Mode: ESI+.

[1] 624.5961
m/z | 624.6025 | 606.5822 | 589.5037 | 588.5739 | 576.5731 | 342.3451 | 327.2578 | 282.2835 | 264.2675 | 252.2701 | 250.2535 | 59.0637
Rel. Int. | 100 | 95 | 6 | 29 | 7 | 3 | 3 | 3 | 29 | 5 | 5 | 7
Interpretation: Candidate ion formulas, none certain: C39H78NO4+, score 0.87. The first would be C39H77NO4 as [M+H]+. Assuming C39H78NO4+: assigned ions: 606.5822 C39H76NO3+, 588.5739 C39H74NO2+, 576.5731 C38H74NO2+, 264.2675 C18H34N+, 252.2701 C17H34N+, 250.2535 C17H32N+. Precursor loses 2 H2O to 588.5739. Elutes at 7.5 min.

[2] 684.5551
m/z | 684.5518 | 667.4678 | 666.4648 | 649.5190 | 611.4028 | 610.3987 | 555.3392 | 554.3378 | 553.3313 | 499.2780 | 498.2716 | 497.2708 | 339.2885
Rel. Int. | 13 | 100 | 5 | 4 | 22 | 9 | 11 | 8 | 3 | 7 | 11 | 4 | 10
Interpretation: Ion formula probably C43H74NO5+. Some main peaks are unassigned, so the spectrum may be mixed. Elutes at 7.6 min.

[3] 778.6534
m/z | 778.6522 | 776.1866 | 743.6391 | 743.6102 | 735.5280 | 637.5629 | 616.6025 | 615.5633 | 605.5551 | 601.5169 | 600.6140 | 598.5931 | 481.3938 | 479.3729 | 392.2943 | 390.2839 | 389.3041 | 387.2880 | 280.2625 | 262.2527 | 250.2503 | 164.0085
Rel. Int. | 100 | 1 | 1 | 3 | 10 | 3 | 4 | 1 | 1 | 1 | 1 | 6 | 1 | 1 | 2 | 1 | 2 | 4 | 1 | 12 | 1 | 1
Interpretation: Probably HexCer 41:2;O2, C47H89NO8, as [M+H-H2O]+. Estimated probability 0.78. Elutes at 7.8 min.
Annotated peaks: 262.2527: C18H32N+; 280.2625: C18H34NO+; 387.2880: C25H39O3+; 389.3041: C25H41O3+; 390.2839: C20H40NO6+; 392.2943: C27H38NO+; 479.3729: C29H51O5+; 598.5931: C41H76NO+; 601.5169: C39H69O4+; 616.6025: C41H78NO2+; 778.6522: precursor

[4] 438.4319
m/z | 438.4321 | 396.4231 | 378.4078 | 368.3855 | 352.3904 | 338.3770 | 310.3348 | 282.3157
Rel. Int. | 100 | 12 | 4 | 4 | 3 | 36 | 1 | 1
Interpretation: Ion formula C28H56NO2+; adduct and structure open. A better scan would help confirm this. Estimated probability 0.90. Elutes at 7.8 min.
Annotated peaks: 338.3770: C23H48N+; 378.4078: C26H52N+ loss of C2H4O2; 438.4321: precursor

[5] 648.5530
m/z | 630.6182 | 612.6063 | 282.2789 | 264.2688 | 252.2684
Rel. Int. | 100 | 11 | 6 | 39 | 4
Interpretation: Ion formula probably C40H74NO5+. Some main peaks are unassigned, so the spectrum may be mixed. Elutes at 7.8 min.

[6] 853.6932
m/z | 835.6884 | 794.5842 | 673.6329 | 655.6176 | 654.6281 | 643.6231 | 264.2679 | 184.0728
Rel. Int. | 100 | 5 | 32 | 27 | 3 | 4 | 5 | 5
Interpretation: Probably HexCer 44:3;O3, C50H93NO9, as [M+H]+. What was isolated is the M+1 isotope of that ion. Estimated probability 0.78. Elutes at 7.9 min.

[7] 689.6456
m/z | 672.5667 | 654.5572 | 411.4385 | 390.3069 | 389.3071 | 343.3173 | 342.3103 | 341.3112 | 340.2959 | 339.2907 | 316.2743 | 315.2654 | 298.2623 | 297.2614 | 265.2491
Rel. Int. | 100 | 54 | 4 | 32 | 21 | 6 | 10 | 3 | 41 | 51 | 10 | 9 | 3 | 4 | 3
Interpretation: Ion formula probably C45H85O4+. Elutes at 8.0 min.

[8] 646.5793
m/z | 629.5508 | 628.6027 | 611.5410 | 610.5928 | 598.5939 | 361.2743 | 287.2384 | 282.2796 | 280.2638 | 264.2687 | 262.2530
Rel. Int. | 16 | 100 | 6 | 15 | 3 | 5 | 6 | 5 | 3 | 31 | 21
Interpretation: Ion formula C41H76NO4+; adduct and structure open. Some main peaks are unassigned, so the spectrum may be mixed. Elutes at 8.1 min.

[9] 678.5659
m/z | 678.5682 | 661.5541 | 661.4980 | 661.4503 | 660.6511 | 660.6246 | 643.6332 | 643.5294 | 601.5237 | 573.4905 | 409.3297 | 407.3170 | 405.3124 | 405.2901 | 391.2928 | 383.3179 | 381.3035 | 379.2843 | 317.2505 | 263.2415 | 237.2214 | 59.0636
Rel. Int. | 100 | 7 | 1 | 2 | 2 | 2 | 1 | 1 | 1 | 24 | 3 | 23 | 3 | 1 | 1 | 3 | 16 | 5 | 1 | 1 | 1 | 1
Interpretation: Ion formula C41H76NO6+; adduct and structure open. Class: Glycerolipids. A better scan would help confirm this. Estimated probability 0.94. Elutes at 8.2 min.
Annotated peaks: 237.2214: C16H29O+; 379.2843: C23H39O4+; 383.3179: C23H43O4+; 407.3170: C25H43O4+; 409.3297: C25H45O4+; 678.5682: precursor

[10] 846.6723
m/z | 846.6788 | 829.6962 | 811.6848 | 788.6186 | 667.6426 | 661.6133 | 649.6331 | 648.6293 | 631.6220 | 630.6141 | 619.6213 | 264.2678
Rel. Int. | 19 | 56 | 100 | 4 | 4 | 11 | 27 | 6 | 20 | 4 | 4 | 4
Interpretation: Probably HexCer 43:2;O2, C49H93NO8, as [M+Na]+. Another ion of the same compound would help confirm this. Estimated probability 0.82. Elutes at 8.2 min.

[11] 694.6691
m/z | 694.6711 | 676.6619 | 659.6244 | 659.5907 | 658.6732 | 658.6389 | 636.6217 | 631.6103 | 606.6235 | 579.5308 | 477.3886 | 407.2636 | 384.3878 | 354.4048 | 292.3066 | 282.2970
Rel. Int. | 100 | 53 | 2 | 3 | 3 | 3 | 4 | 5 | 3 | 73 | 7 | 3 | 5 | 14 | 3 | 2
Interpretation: Tentatively the lipid Cer 44:1;O3 (C44H87NO4, [M+H]+). A better scan would help confirm this. Estimated probability 0.67. Elutes at 8.5 min.
Annotated peaks: 579.5308: C37H71O4+; 676.6619: C44H86NO3+ loss of H2O; 694.6711: precursor

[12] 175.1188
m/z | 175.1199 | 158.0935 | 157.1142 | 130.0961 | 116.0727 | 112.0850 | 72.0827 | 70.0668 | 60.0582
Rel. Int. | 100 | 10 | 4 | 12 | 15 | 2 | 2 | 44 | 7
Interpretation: Ion formula C6H15N4O2+; adduct and structure open. A better scan would help confirm this. Elutes at 8.6 min.

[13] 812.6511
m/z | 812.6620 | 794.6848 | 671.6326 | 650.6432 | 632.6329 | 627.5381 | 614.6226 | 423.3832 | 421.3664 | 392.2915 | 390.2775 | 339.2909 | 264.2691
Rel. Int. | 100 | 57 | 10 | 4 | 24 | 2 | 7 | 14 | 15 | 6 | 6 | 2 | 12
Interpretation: Ion formula C47H91NO7P+; adduct and structure open. Class: Glycerophospholipids. Estimated probability 0.93. Elutes at 8.7 min.
Annotated peaks: 264.2691: C18H34N+; 339.2909: C21H39O3+; 392.2915: C20H43NO4P+; 421.3664: C27H49O3+; 423.3832: C27H51O3+; 614.6226: C42H80NO+; 632.6329: C42H82NO2+; 650.6432: C42H84NO3+; 671.6326: C45H83O3+; 812.6620: precursor

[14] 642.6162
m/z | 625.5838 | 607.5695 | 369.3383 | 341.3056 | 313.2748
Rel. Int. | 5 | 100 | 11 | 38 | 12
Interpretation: Ion formula probably C41H81NNaO2+. Another ion of the same compound would help confirm this. Elutes at 8.8 min.

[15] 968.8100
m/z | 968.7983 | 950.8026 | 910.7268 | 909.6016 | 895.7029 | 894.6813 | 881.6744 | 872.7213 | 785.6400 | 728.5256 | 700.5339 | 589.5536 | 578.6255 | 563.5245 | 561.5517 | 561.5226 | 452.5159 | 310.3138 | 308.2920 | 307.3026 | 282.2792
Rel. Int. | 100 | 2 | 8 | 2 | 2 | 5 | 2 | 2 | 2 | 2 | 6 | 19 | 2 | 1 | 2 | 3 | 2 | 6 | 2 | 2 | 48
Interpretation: Likely formula C57H110NO8P ([M+H]+, ion C57H111NO8P+). Estimated probability 0.75. Elutes at 8.9 min.
Annotated peaks: 282.2792: C18H36NO+; 561.5226: C37H69O3+; 589.5536: C39H73O3+; 728.5256: C40H75NO8P+; 785.6400: C46H90O7P+; 872.7213: C54H99NO5P+ loss of C3H12O3; 910.7268: C53H101NO8P+ loss of C4H10; 968.7983: precursor
Chance of each structure for C57H110NO8P [M+H]+: CCCCCCCCC=CCCCCCCCC(=O)OC(COC=CCCCCCCCCCCCCCCCC)COP(=O)(O)OCCNC(=O)CCCCCCCCCCCCCCC (0.52); none of these (0.48)

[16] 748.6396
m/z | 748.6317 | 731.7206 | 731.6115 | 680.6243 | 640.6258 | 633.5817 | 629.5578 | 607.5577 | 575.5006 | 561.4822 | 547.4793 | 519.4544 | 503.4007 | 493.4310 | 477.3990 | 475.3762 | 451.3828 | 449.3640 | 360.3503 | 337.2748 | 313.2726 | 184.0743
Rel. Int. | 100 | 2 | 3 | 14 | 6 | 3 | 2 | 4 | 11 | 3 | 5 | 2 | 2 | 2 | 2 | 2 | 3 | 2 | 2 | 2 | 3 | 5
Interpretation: Precursor loses NH3 to 731.6115. Elutes at 9.2 min.

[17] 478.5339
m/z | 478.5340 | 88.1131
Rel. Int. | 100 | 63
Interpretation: Ion formula probably C33H68N+. Estimated probability 0.55. Elutes at 9.4 min.
Annotated peaks: 88.1131: C5H14N+; 478.5340: precursor

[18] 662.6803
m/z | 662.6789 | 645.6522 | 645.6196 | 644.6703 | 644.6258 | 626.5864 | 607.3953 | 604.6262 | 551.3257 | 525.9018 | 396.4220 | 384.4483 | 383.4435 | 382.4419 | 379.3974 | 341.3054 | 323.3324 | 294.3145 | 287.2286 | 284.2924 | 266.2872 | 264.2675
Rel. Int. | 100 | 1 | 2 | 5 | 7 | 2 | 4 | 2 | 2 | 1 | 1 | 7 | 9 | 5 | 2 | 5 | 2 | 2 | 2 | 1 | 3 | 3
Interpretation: Ion formula probably C44H88NO2+. Elutes at 9.4 min.

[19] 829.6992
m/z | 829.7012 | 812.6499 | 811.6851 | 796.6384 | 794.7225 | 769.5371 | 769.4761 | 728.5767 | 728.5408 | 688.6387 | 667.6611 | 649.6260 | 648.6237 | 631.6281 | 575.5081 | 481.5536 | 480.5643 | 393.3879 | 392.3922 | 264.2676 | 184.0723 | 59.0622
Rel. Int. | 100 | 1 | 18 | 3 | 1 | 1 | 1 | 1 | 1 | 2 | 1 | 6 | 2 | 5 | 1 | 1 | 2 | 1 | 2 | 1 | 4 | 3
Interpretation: Ion formula probably C51H93N2O6+. Another ion of the same compound would help confirm this. Elutes at 9.4 min.

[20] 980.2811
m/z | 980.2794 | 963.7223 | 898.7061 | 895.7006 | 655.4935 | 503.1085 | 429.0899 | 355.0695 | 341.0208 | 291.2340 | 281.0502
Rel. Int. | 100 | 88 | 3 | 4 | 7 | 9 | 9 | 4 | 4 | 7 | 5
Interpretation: Reads as siloxane background ion. A better scan would help confirm this. Estimated probability 0.93. Elutes at 9.6 min.

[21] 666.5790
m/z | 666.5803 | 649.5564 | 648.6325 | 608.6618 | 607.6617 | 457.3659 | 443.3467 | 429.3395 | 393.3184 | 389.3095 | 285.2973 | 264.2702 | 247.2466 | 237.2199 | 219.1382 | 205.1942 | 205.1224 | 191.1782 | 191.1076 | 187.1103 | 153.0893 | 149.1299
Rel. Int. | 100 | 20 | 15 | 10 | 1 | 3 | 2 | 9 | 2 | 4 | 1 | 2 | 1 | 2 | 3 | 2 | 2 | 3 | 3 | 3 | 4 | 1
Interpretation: Reads as inorganic or metal-containing ion. A better scan would help confirm this. Estimated probability 0.60. Elutes at 9.8 min.

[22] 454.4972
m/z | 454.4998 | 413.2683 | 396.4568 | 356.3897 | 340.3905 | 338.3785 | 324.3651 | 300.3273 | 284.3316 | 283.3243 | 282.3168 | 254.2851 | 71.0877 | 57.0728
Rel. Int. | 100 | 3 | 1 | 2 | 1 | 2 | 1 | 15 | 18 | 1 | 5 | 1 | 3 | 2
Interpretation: Likely formula C30H64NO ([M]+, ion C30H64NO+). Estimated probability 0.74. Elutes at 9.8 min.
Annotated peaks: 254.2851: C17H36N+; 282.3168: C19H40N+; 284.3316: C19H42N+; 300.3273: C19H42NO+; 338.3785: C23H48N+; 356.3897: C23H50NO+ loss of C7H14; 454.4998: precursor

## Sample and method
Sample origin: Mus musculus
Strain: C57BL/6
Treatment: high-fat diet
Time: 24 weeks of age
Material: dorsal root ganglia
Dataset: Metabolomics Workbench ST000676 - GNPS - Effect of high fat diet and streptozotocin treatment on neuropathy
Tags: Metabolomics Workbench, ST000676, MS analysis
